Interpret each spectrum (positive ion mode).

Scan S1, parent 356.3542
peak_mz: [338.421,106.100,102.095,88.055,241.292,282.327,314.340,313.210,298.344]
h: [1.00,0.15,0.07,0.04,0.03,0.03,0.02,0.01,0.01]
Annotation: Tentative composition C22H46NO2+. This scan alone may not settle the call. Some main peaks are unassigned, so the spectrum may be mixed. It comes off at 10.0 min.

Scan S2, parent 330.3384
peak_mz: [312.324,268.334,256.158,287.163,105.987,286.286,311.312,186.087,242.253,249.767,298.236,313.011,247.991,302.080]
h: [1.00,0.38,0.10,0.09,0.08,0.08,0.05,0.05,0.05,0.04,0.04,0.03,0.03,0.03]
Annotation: Tentative composition C20H44NO2+. It comes off at 10.0 min.

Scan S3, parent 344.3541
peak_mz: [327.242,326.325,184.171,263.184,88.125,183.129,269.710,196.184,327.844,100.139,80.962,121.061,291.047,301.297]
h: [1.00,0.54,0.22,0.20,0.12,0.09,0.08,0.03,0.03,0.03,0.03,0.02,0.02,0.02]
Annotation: Tentative composition C21H46NO2+. Some main peaks are unassigned, so the spectrum may be mixed. It comes off at 10.0 min.

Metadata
Organism: Homo sapiens
Mass spectrometer: LTQ Orbitrap Velos
Treatment: viral protein E plasmid
Time: 48 h
Strain: HEK293T
Material: cells
Study: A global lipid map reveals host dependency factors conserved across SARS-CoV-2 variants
